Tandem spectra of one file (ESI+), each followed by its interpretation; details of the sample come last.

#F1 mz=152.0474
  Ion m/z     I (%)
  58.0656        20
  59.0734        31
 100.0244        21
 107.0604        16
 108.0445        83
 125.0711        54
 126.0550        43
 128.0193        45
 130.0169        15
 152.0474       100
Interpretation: By mass alone: 108.0445 C6H6NO+, 58.0656 C3H8N+. No formula scored well. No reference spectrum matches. tR 8.6 min.

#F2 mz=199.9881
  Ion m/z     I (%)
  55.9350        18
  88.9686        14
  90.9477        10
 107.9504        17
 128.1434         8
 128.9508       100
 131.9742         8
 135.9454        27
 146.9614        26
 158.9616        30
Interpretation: Likely inorganic or metal-containing ion. tR 8.7 min.

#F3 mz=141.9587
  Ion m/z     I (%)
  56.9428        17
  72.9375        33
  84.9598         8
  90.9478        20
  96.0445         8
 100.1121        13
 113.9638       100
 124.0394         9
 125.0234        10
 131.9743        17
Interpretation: Likely inorganic or metal-containing ion. tR 8.7 min.

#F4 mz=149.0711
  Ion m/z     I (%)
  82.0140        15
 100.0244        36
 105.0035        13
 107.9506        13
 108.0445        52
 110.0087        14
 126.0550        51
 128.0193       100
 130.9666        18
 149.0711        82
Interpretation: The ion is C8H9N2O+. This scan alone may not settle the call. Much of the strong signal is not assigned to this ion. tR 8.7 min.

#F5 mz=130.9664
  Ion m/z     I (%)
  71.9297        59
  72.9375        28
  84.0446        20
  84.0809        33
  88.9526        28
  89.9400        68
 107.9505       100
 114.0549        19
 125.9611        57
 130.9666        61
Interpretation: Reads as iron adduct ion (FeC2H5NO2+). tR 8.7 min.

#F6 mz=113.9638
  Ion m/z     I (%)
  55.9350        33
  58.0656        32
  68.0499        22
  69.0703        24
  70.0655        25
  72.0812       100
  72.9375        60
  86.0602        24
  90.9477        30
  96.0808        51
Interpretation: Reads as iron adduct ion (FeC2H4NO+). This scan alone may not settle the call. tR 8.7 min.

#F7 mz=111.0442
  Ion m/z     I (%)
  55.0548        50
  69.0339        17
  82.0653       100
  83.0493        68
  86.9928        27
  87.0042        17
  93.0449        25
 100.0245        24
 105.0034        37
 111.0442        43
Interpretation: Neutral losses: CO to 83.0493, C2H2O to 69.0339. By mass alone: 83.0493 C5H7O+, 69.0339 C4H5O+. No formula scored well. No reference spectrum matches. tR 8.7 min.

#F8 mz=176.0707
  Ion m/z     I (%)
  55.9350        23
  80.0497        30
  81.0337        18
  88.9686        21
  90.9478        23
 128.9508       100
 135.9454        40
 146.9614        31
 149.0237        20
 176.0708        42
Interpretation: Ion formula probably C10H10NO2+. May be an in-source fragment. Much of the strong signal is not assigned to this ion. tR 8.8 min.

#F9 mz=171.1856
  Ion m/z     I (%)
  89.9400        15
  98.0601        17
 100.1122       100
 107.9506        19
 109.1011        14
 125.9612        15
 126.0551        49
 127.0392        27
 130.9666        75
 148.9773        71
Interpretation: Ion C10H23N2+, likely [M+H]+ of C10H22N2; structure open. Much of the strong signal is not assigned to this ion. tR 8.8 min.

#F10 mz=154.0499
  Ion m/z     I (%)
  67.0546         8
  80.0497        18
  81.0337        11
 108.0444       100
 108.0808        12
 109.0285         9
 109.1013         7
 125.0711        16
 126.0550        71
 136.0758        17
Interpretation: Ion C7H8NO3+, likely [M+H]+ of C7H7NO3; structure open. tR 8.8 min.
Assigned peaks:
- 126.0550 C6H8NO2+ (loss of CO)
- 109.0285 C6H5O2+ (loss of CH3NO)
- 108.0444 C6H6NO+ (loss of CH2O2)
- 81.0337 C5H5O+ (loss of C2H3NO2)
- 80.0497 C5H6N+ (loss of C2H2O3)
- 67.0546 C5H7+ (loss of C2HNO3)

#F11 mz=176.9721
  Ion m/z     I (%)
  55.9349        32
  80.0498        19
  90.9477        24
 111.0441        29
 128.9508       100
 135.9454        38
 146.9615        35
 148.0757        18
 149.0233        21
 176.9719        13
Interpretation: Likely inorganic or metal-containing ion. tR 8.8 min.

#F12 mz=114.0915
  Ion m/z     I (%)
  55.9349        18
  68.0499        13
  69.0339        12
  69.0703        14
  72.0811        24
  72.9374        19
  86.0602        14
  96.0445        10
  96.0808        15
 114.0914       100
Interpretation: The ion is C6H12NO+. This scan alone may not settle the call. tR 8.8 min.
Assigned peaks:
- 114.0914 C6H12NO+ precursor
- 96.0808 C6H10N+ (loss of H2O)
- 86.0602 C4H8NO+ (loss of C2H4)
- 72.0811 C4H10N+ (loss of C2H2O)
- 69.0703 C5H9+ (loss of CH3NO)
- 69.0339 C4H5O+ (loss of C2H7N)
- 68.0499 C4H6N+ (loss of C2H6O)
Possible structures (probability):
- Leucine, CC(C)CC(N)C(=O)O as [M+H-H2O]+, p=23%
- Caprolactam, OC1=NCCCCC1 as [M+H]+, p=5%
- 3-(aziridin-1-yl)butan-2-one, CC(=O)C(C)N1CC1 as [M+H]+, p=3%
- something else, p=69%

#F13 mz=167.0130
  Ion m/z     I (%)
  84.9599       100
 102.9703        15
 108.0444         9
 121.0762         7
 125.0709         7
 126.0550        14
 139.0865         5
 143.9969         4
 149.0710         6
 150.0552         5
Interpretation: Reads as calcium adduct ion (CaC5H7N2O2+). tR 8.8 min.

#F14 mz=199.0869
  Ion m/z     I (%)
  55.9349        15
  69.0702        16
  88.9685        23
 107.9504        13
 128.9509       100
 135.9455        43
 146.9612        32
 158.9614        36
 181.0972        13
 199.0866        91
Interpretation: Ion formula probably C12H11N2O+. Another ion of the same compound would help confirm this. Much of the strong signal is not assigned to this ion. tR 8.9 min.

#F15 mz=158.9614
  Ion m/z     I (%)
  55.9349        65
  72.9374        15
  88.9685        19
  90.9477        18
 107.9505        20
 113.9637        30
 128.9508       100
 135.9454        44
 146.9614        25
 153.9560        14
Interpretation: Likely inorganic or metal-containing ion. tR 8.9 min.

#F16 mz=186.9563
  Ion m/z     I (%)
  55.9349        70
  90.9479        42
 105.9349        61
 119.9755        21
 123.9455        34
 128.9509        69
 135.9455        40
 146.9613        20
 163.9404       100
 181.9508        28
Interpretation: Likely inorganic or metal-containing ion. tR 8.9 min.

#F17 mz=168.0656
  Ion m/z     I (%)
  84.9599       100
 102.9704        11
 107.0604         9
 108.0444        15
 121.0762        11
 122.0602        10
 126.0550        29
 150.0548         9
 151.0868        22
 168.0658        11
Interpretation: Ion formula probably C8H10NO3+. Much of the strong signal is not assigned to this ion. tR 8.9 min.

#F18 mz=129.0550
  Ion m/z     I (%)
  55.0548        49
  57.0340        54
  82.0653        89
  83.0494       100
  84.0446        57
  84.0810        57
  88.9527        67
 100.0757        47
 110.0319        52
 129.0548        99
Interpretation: Neutral losses: CH2O2 to 83.0494, C2H2O3 to 55.0548. By mass alone: 84.0446 C4H6NO+, 83.0494 C5H7O+. Commonly read as 84.0446 (glutamate or glutamine fragment), though other structures fit. No formula scored well. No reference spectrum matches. tR 8.9 min.

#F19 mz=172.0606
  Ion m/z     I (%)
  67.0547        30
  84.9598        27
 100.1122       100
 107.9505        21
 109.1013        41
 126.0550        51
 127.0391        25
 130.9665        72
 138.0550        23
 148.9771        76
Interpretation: Ion formula probably C7H10NO4+. This scan alone may not settle the call. Much of the strong signal is not assigned to this ion. tR 8.9 min.

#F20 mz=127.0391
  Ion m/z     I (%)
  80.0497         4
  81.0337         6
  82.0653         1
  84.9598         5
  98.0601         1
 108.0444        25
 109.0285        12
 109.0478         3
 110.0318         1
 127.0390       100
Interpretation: The ion is C6H7O3+. tR 9.0 min.

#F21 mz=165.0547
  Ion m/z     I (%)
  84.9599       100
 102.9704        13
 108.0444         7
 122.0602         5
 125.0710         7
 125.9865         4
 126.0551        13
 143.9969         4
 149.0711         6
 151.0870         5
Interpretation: By mass alone: 108.0444 C6H6NO+. No formula scored well. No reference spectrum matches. tR 9.0 min.

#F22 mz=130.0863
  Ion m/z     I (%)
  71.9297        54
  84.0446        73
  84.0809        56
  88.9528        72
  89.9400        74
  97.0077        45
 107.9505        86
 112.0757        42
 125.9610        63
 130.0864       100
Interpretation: Ion C6H12NO2+, likely [M+H]+ of C6H11NO2; structure open. tR 9.0 min.
Assigned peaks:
- 130.0864 C6H12NO2+ precursor
- 112.0757 C6H10NO+ (loss of H2O)
- 84.0809 C5H10N+ (loss of CH2O2)
- 84.0446 C4H6NO+ (loss of C2H6O)

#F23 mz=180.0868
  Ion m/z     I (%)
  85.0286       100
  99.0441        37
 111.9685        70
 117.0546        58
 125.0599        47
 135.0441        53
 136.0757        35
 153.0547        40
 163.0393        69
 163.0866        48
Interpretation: Ion formula probably C6H14NO5+. tR 9.0 min.

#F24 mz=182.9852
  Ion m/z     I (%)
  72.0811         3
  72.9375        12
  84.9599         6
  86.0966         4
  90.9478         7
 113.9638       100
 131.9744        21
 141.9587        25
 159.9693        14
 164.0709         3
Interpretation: Likely inorganic or metal-containing ion. tR 9.0 min.

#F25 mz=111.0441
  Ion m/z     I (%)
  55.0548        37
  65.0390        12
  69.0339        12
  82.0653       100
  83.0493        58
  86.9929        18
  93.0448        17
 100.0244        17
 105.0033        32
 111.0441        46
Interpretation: Ion C6H7O2+, likely [M+H]+ of C6H6O2; structure open. tR 9.1 min.

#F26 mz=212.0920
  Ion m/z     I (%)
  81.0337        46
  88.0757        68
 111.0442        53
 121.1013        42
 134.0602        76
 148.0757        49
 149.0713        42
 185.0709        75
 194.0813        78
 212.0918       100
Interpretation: Ion C10H14NO4+, likely [M+H]+ of C10H13NO4; structure open. tR 9.1 min.
Assigned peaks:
- 212.0918 C10H14NO4+ precursor
- 194.0813 C10H12NO3+ (loss of H2O)
- 148.0757 C9H10NO+ (loss of CH2O2 + H2O)
- 134.0602 C8H8NO+ (loss of C2H6O3)
- 121.1013 C9H13+ (loss of CHNO4)
- 111.0442 C6H7O2+ (loss of C4H7NO2)
- 88.0757 C4H10NO+ (loss of C6H4O3)
- 81.0337 C5H5O+ (loss of C5H9NO3)
Possible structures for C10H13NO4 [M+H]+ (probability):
- 4-[2-formyl-5-(hydroxymethyl)pyrrol-1-yl]butanoic acid, O=Cc1ccc(CO)n1CCCC(=O)O, p=18%
- something else, p=82%

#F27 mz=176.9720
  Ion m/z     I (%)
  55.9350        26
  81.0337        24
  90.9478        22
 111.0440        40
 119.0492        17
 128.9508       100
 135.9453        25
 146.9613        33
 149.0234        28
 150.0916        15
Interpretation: Likely inorganic or metal-containing ion. tR 9.1 min.

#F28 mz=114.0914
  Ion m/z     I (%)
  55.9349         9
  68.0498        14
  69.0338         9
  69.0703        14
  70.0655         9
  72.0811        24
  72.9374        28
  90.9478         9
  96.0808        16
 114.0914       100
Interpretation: Ion C6H12NO+, likely [M+H]+ of C6H11NO; structure open. tR 9.2 min.
Assigned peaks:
- 114.0914 C6H12NO+ precursor
- 96.0808 C6H10N+ (loss of H2O)
- 72.0811 C4H10N+ (loss of C2H2O)
- 70.0655 C4H8N+ (loss of C2H4O)
- 69.0703 C5H9+ (loss of CH3NO)
- 69.0338 C4H5O+ (loss of C2H7N)
- 68.0498 C4H6N+ (loss of C2H6O)
Possible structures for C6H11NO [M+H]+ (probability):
- Caprolactam, OC1=NCCCCC1, p=19%
- 3-iminohexan-2-one, CCCC(=N)C(C)=O, p=5%
- something else, p=76%

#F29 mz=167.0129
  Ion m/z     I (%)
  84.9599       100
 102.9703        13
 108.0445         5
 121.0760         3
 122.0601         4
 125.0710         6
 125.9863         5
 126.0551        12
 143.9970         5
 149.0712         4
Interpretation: Reads as calcium adduct ion (CaC5H7N2O2+). tR 9.2 min.

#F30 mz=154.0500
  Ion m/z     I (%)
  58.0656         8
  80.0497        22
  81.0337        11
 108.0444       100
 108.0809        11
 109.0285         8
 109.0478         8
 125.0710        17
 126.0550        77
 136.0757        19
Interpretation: Ion C7H8NO3+, likely [M+H]+ of C7H7NO3; structure open. tR 9.2 min.
Assigned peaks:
- 126.0550 C6H8NO2+ (loss of CO)
- 109.0285 C6H5O2+ (loss of CH3NO)
- 108.0444 C6H6NO+ (loss of CH2O2)
- 81.0337 C5H5O+ (loss of C2H3NO2)
- 80.0497 C5H6N+ (loss of C2H2O3)

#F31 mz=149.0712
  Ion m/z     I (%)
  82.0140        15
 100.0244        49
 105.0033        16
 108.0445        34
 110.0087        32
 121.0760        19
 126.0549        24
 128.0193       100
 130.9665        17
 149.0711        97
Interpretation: The ion is C8H9N2O+. This scan alone may not settle the call. Much of the strong signal is not assigned to this ion. tR 9.2 min.

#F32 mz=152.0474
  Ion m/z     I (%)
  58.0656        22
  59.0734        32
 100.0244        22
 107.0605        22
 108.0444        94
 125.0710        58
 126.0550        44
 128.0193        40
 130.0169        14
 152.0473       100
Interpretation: Ion formula probably C6H11KNO+. Another ion of the same compound would help confirm this. Much of the strong signal is not assigned to this ion. tR 9.3 min.

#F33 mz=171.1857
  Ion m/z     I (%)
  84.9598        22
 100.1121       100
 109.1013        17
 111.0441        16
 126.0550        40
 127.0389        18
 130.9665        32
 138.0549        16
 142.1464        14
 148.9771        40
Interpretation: Ion C10H23N2+, likely [M+H]+ of C10H22N2; structure open. Much of the strong signal is not assigned to this ion. tR 9.3 min.

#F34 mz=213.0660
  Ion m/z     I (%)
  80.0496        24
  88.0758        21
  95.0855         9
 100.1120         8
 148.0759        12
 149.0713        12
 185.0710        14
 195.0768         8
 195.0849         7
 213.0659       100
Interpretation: Ion formula probably C12H9N2O2+. tR 9.3 min.

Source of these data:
Source: Homo sapiens
Instrument: Q Exactive
Run details: material: human milk
